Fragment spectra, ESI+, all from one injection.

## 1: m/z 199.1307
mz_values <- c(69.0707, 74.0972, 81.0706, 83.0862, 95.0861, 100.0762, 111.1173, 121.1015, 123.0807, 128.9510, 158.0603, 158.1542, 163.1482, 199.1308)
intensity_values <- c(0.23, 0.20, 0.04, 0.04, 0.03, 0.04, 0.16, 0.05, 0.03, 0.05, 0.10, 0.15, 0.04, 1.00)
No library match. No formula scored well. Fragments with one fitting formula: 123.0807 C8H11O+. RT 2383 s.

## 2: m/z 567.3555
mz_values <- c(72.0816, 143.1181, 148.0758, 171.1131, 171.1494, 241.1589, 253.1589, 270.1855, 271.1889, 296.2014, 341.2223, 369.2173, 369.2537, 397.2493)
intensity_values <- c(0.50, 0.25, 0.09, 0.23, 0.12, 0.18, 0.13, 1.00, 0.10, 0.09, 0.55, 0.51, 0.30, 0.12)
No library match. No formula scored well. Fragments with one fitting formula: 171.1494 C9H19N2O+, 171.1131 C8H15N2O2+, 143.1181 C7H15N2O+. RT 2385 s.

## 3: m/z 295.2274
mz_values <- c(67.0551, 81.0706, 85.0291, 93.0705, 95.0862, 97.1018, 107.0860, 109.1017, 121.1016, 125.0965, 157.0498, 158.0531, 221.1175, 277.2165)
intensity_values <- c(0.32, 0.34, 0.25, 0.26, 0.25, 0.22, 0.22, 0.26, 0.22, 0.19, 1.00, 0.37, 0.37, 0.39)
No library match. No formula scored well. Fragments with one fitting formula: 125.0965 C8H13O+, 121.1016 C9H13+, 109.1017 C8H13+, 107.0860 C8H11+, 97.1018 C7H13+, 95.0862 C7H11+, 93.0705 C7H9+. RT 2415 s.

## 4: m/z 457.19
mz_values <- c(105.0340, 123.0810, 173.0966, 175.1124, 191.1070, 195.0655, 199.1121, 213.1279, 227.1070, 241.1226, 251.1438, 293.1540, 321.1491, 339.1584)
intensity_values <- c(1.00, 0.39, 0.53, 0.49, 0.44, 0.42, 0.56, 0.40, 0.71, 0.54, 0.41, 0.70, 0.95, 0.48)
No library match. No formula scored well. Fragments with one fitting formula: 123.0810 C8H11O+. RT 2382 s.

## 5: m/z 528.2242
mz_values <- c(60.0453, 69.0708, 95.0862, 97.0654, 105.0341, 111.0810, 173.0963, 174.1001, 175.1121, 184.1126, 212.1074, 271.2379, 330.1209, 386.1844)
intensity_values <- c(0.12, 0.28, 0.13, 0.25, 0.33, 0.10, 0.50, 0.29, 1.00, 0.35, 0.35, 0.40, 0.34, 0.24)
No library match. No formula scored well. Fragments with one fitting formula: 111.0810 C7H11O+, 97.0654 C6H9O+. RT 2409 s.

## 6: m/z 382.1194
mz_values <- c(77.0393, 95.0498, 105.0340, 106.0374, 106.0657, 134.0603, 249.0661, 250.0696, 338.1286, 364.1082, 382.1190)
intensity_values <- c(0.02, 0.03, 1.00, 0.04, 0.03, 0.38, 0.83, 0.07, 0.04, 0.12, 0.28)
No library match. No formula scored well. RT 2384 s.

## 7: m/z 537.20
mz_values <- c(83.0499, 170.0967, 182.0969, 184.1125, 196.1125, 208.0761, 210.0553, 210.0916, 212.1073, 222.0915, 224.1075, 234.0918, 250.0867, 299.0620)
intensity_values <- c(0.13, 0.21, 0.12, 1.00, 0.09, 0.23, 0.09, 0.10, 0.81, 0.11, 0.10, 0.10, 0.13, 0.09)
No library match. No formula scored well. Fragments with one fitting formula: 170.0967 C12H12N+. RT 2416 s.

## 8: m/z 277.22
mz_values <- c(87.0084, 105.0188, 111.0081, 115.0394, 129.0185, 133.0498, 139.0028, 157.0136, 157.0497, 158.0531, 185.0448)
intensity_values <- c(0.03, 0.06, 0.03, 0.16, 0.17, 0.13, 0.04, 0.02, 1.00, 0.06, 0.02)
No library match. No formula scored well. RT 2393 s.

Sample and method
Sample origin: Aspergillus terreus
Instrument: Q Exactive
Study: FAC-MS A terreus
Keywords: FAC-MS
